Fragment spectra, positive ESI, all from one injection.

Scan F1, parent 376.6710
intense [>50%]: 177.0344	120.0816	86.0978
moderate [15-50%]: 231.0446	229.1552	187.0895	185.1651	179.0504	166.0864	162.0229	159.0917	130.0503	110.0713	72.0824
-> Fragments with one fitting formula: 159.0917 C10H11N2+, 130.0503 C5H8NO3+, 110.0713 C5H8N3+. Formula: undetermined. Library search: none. Retention 204 s.

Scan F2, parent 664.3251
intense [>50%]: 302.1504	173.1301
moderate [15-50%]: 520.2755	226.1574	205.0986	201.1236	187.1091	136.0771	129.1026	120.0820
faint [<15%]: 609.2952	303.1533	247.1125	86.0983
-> Formula: undetermined. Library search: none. Retention 204 s.

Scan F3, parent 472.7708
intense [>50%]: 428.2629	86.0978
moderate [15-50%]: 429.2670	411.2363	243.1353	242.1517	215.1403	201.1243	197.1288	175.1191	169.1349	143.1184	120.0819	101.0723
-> Fragments with one fitting formula: 169.1349 C9H17N2O+, 101.0723 C4H9N2O+. Formula: undetermined. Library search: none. Retention 204 s.

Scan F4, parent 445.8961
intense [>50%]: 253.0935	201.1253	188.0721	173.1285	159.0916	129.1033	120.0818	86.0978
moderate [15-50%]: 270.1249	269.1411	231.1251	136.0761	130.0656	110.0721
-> Fragments with one fitting formula: 130.0656 C9H8N+, 86.0978 C5H12N+. Formula: undetermined. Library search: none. Retention 205 s.

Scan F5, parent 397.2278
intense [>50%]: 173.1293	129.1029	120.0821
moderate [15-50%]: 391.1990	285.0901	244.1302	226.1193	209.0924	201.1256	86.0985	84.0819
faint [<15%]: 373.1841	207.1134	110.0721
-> Fragments with one fitting formula: 84.0819 C5H10N+. Formula: undetermined. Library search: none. Retention 206 s.

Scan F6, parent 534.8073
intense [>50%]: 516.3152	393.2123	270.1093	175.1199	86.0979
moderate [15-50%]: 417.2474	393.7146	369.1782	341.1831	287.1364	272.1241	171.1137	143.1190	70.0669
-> Fragments with one fitting formula: 143.1190 C7H15N2O+. Formula: undetermined. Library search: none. Retention 209 s.

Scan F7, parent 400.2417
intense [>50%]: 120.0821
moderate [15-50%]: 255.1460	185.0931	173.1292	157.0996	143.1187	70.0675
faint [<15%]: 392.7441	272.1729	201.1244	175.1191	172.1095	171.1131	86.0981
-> Fragments with one fitting formula: 143.1187 C7H15N2O+. Formula: undetermined. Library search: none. Retention 210 s.

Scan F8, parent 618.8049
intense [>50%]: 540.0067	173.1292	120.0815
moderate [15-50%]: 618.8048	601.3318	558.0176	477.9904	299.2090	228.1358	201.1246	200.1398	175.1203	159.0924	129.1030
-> Fragments with one fitting formula: 159.0924 C10H11N2+. Formula: undetermined. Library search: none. Retention 210 s.

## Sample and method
Sample origin: Mus musculus
Instrument: impact
Method: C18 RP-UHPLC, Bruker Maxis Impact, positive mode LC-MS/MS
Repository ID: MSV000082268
